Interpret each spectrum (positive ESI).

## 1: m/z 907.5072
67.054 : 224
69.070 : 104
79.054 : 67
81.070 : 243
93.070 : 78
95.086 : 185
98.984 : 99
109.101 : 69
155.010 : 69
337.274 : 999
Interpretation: Fragments with one fitting formula: 109.101 C8H13+, 95.086 C7H11+, 93.070 C7H9+, 81.070 C6H9+, 79.054 C6H7+, 69.070 C5H9+, 67.054 C5H7+. No confident formula. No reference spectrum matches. RT = 194 s

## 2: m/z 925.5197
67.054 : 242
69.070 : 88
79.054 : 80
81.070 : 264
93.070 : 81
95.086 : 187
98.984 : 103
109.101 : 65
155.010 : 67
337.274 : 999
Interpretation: Tentative composition C45H83O15P2+. RT = 194 s.
Fragment ions: 337.274 C21H37O3+; 155.010 C3H8O5P+; 109.101 C8H13+; 98.984 H4O4P+; 95.086 C7H11+; 93.070 C7H9+; 81.070 C6H9+; 79.054 C6H7+; 69.070 C5H9+; 67.054 C5H7+
Ranked candidates for C45H82O15P2 [M+H]+: CCCCCC=CCC=CCCCCCCCC(=O)OCC(O)COP(=O)(O)OCC(O)COP(=O)(O)OCC(O)COC(=O)CCCCCCCC=CCC=CCCCCC, p=0.30; something else, p=0.70

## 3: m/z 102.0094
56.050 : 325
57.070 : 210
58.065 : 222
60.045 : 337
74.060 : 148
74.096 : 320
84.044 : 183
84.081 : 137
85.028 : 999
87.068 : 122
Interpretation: No confident formula. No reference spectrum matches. RT = 196 s

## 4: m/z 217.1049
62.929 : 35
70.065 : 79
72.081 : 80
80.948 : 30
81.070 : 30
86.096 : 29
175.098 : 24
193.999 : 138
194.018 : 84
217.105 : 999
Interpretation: Fragments with one fitting formula: 86.096 C5H12N+, 81.070 C6H9+, 72.081 C4H10N+, 70.065 C4H8N+. Possible markers: 86.096 (leucine or isoleucine immonium), 70.065 (proline immonium). No confident formula. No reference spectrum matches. RT = 199 s

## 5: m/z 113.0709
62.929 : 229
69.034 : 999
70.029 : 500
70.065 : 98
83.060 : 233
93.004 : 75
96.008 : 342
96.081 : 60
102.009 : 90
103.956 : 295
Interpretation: C5H9N2O+; most likely C5H8N2O as [M+H]+. No structure assigned. RT = 199 s.
Fragment ions: 83.060 C4H7N2+; 70.065 C4H8N+; 70.029 C3H4NO+; 69.034 C4H5O+
Ranked candidates for C5H8N2O [M+H]+: 2H-pyrimidin-1-ylmethanol, OCN1C=CC=NC1, p=0.15; 1H-pyrazin-4-ylmethanol, OCN1C=CNC=C1, p=0.03; something else, p=0.82

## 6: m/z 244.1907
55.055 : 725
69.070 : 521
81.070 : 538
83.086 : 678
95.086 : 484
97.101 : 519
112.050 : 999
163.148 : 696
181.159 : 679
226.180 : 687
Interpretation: Composition C13H26NO3+; not identified further. RT = 200 s.
Fragment ions: 226.180 C13H24NO2+; 181.159 C12H21O+; 163.148 C12H19+; 97.101 C7H13+; 95.086 C7H11+; 83.086 C6H11+; 81.070 C6H9+; 69.070 C5H9+; 55.055 C4H7+

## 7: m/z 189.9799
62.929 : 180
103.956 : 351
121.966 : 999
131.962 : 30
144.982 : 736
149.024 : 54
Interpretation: Reads as inorganic or metal-containing ion. RT = 209 s

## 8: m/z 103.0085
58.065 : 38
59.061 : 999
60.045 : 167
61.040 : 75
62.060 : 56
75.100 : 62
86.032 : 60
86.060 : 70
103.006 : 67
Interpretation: No confident formula. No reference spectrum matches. RT = 212 s

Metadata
Instrument: Q Exactive
Run type: blank
Method: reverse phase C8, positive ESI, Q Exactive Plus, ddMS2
Dataset: Mice GIMap Large-Intestine Positive
Repository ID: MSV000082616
